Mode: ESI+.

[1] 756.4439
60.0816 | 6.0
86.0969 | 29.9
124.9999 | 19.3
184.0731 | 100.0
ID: Fragments with one fitting formula: 86.0969 C5H12N+. Tentative formulas, best first: C39H67NO11P+ (score 0.24, explains 88%). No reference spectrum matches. Energy setting: 27.5.

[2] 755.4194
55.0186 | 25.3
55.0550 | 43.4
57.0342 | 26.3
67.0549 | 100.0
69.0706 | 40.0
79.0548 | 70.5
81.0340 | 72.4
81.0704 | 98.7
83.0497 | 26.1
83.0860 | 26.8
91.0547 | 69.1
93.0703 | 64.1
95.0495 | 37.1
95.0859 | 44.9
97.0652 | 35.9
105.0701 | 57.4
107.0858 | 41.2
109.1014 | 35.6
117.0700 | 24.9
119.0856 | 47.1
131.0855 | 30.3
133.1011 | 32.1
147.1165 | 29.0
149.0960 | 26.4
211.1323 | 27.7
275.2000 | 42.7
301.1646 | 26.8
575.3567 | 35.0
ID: Mass differences fit C6H12O6 to 575.3567. Ion formula probably C39H63O14+. (p = 0.82). Energy setting: 27.5.

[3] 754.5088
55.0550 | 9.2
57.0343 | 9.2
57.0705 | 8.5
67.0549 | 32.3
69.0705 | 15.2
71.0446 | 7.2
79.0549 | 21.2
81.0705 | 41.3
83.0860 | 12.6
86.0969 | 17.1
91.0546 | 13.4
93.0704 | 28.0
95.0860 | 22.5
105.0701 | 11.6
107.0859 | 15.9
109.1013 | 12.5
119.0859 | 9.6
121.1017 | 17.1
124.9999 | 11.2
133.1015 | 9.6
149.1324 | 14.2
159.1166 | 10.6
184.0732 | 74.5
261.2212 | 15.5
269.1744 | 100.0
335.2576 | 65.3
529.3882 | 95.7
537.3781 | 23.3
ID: Fragments with one fitting formula: 121.1017 C9H13+, 107.0859 C8H11+, 95.0860 C7H11+, 93.0704 C7H9+, 86.0969 C5H12N+, 81.0705 C6H9+, 79.0549 C6H7+, 67.0549 C5H7+. No confident formula. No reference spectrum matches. Energy setting: 27.5.

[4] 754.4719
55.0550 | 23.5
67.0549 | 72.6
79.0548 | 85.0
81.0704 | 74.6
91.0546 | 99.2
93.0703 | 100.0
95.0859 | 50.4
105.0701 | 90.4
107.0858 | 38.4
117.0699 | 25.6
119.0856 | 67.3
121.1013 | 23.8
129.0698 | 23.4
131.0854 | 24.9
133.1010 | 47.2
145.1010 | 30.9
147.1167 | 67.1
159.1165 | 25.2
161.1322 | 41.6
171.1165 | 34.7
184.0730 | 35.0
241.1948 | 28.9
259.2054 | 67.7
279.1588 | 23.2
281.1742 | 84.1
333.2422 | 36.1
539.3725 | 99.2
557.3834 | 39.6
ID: Fragments with one fitting formula: 147.1167 C11H15+, 119.0856 C9H11+, 105.0701 C8H9+, 93.0703 C7H9+, 91.0546 C7H7+, 81.0704 C6H9+, 79.0548 C6H7+, 67.0549 C5H7+. Tentative formulas, best first: C40H68NO12+ (score 0.72, explains 94%). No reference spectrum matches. Energy setting: 27.5.

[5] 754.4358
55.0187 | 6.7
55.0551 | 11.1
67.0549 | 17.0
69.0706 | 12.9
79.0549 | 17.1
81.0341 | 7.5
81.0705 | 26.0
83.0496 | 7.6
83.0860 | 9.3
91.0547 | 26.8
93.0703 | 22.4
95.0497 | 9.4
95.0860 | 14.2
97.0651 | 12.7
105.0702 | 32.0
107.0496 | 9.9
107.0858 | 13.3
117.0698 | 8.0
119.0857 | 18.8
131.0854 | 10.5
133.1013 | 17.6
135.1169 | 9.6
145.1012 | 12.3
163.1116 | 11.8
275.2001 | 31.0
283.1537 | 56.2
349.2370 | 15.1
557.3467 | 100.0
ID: C39H64NO13+; most likely C39H60O13 as [M+NH4]+. No structure assigned. (p = 0.81). Energy setting: 27.5.

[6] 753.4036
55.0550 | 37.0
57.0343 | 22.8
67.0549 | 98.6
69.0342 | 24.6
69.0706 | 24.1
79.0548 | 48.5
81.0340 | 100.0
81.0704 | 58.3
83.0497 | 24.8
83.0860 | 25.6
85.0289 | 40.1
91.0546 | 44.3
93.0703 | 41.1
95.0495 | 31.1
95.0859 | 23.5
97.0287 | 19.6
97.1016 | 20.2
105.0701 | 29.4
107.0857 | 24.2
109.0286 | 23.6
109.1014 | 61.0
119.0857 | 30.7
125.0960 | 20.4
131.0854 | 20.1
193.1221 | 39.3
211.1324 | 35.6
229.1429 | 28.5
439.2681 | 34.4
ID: Fragments with one fitting formula: 109.1014 C8H13+, 93.0703 C7H9+, 91.0546 C7H7+, 85.0289 C4H5O2+, 81.0704 C6H9+, 81.0340 C5H5O+, 79.0548 C6H7+, 67.0549 C5H7+. Tentative formulas, best first: C39H61O14+ (score 0.47, explains 95%). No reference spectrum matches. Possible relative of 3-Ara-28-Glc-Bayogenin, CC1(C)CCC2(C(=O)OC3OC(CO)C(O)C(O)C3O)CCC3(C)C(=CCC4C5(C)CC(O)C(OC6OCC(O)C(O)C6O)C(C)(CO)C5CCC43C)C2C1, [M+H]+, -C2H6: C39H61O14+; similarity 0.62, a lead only. Energy setting: 27.5.

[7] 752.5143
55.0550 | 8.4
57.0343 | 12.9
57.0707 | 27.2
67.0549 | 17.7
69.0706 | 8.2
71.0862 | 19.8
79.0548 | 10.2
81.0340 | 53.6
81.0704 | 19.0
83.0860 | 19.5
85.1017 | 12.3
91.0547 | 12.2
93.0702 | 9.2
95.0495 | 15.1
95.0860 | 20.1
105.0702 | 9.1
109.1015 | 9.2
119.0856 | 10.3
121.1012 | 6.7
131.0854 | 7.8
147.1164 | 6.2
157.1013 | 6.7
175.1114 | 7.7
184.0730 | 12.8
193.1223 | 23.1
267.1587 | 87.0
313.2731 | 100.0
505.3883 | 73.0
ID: Fragments with one fitting formula: 95.0860 C7H11+, 95.0495 C6H7O+, 91.0547 C7H7+, 85.1017 C6H13+, 83.0860 C6H11+, 81.0704 C6H9+, 81.0340 C5H5O+, 71.0862 C5H11+. Tentative formulas, best first: C38H74NO13+ (score 0.52, explains 78%). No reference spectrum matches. Energy setting: 27.5.

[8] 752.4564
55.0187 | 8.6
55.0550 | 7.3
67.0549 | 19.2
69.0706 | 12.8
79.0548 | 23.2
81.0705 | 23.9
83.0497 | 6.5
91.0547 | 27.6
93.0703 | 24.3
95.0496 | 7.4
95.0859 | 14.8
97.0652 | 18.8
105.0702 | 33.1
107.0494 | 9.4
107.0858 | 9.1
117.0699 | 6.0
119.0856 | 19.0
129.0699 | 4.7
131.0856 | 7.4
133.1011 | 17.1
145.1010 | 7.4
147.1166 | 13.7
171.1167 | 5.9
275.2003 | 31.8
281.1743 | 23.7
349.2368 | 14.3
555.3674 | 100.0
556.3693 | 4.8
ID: Ion formula probably C40H66NO12+. (p = 0.58). Energy setting: 27.5.

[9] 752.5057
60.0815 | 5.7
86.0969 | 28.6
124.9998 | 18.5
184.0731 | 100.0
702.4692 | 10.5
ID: Fragments with one fitting formula: 86.0969 C5H12N+. Tentative formulas, best first: C38H75NO11P+ (score 0.49, explains 92%). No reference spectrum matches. Energy setting: 27.5.

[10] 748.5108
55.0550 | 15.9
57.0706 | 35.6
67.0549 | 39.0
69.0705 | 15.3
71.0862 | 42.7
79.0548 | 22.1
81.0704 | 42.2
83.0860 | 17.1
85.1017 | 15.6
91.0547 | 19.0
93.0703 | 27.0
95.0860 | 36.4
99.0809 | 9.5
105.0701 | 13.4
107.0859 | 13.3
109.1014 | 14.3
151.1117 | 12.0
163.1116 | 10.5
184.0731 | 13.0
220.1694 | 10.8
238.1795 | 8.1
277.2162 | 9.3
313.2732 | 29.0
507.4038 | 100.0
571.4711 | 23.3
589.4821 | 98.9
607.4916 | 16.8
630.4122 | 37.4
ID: Mass differences fit C2H8NO4P to 607.4916. Ion formula probably C39H75NO10P+. Likely class: Glycerophospholipids. (p = 0.86). Energy setting: 27.5.

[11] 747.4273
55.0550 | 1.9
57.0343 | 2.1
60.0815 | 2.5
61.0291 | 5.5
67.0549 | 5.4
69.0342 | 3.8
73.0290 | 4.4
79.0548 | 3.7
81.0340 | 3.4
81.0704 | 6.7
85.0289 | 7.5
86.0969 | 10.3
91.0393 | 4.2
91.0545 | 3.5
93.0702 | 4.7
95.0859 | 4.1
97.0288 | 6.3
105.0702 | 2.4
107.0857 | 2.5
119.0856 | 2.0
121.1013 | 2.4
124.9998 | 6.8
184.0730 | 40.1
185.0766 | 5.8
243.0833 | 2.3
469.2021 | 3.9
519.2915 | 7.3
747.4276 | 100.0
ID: Fragments with one fitting formula: 97.0288 C5H5O2+, 93.0702 C7H9+, 91.0393 C3H7O3+, 86.0969 C5H12N+, 85.0289 C4H5O2+, 81.0704 C6H9+, 73.0290 C3H5O2+, 67.0549 C5H7+. No confident formula. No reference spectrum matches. Energy setting: 27.5.

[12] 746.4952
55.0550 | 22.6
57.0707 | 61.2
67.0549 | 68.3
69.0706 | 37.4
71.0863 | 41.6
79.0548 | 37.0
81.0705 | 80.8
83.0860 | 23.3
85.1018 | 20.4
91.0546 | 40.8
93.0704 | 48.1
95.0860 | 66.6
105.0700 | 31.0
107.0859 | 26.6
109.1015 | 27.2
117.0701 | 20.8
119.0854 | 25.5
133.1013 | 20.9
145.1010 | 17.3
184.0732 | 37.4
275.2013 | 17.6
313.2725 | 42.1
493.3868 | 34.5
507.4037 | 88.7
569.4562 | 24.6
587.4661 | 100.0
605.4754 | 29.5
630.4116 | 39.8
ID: Assigned ions: 587.4661 C37H63O5+, 507.4037 C31H55O5+, 81.0705 C6H9+. Ion formula probably C39H73NO10P+. (p = 0.76). Energy setting: 27.5.

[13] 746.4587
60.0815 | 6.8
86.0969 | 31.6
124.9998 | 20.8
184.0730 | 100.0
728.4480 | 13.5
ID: Mass differences fit H2O to 728.4480. A weak lead: PC 30:4;O3, C38H68NO11P, [M+H]+. (p = 0.56). Energy setting: 27.5.

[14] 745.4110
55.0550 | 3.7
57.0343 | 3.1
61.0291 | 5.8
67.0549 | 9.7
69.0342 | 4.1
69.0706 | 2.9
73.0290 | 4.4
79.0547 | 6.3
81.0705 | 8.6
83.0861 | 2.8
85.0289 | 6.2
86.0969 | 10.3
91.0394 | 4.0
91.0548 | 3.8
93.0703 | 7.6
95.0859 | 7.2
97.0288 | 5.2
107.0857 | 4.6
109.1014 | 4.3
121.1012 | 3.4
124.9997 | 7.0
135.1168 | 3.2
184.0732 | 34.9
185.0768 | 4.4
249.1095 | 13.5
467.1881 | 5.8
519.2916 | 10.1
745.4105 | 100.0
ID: Fragments with one fitting formula: 107.0857 C8H11+, 97.0288 C5H5O2+, 95.0859 C7H11+, 93.0703 C7H9+, 86.0969 C5H12N+, 85.0289 C4H5O2+, 81.0705 C6H9+, 79.0547 C6H7+. No confident formula. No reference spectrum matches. Energy setting: 27.5.

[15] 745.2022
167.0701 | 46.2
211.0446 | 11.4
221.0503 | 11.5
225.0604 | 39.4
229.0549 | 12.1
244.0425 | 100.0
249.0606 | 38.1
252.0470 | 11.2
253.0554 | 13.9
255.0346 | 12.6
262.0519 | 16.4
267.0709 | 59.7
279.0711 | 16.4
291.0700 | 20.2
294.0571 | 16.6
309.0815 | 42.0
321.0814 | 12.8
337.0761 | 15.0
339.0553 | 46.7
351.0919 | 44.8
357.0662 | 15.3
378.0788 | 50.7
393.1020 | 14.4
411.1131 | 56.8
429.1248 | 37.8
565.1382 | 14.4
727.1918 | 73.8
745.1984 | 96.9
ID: Mass differences fit H2O to 727.1918, C6H12O6 to 565.1382. No confident formula. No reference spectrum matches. Energy setting: 27.5.

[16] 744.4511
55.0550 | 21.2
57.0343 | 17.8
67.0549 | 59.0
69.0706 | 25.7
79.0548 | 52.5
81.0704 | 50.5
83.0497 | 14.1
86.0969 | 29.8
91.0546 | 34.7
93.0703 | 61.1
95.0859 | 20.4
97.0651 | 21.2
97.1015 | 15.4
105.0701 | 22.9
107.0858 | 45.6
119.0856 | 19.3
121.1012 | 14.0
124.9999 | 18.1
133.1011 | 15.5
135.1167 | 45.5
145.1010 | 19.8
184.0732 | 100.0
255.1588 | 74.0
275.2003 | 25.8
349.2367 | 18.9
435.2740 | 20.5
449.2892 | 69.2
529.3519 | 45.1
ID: Fragments with one fitting formula: 135.1167 C10H15+, 107.0858 C8H11+, 105.0701 C8H9+, 93.0703 C7H9+, 91.0546 C7H7+, 86.0969 C5H12N+, 81.0704 C6H9+, 79.0548 C6H7+. No confident formula. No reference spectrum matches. Energy setting: 27.5.

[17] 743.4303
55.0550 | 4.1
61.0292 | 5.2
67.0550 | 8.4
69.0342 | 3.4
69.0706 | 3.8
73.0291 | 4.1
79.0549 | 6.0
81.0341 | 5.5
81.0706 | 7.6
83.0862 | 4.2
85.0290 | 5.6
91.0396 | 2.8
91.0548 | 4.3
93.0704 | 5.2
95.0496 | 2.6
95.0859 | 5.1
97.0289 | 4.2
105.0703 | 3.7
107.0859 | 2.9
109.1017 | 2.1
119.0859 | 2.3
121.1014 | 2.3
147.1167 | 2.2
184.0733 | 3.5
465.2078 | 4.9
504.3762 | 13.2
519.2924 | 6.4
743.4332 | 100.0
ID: Fragments with one fitting formula: 95.0859 C7H11+, 93.0704 C7H9+, 91.0548 C7H7+, 85.0290 C4H5O2+, 83.0862 C6H11+, 81.0706 C6H9+, 81.0341 C5H5O+, 79.0549 C6H7+. No confident formula. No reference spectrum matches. Energy setting: 27.5.

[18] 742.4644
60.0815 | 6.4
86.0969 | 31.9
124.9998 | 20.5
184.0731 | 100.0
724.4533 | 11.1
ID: Tentative formulas, best first: C39H69NO10P+ (score 0.88, explains 92%). If right, neutral C39H68NO10P, [M+H]+. Assuming C39H69NO10P+: main product ions: 724.4533 C39H67NO9P+, 184.0731 C5H15NO4P+, 124.9998 C2H6O4P+, 86.0969 C5H12N+. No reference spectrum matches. Energy setting: 27.5.

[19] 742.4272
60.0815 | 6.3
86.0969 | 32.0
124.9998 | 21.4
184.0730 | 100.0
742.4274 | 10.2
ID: Fragments with one fitting formula: 86.0969 C5H12N+. Tentative formulas, best first: C38H65NO11P+ (score 0.18, explains 88%). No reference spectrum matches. Energy setting: 27.5.
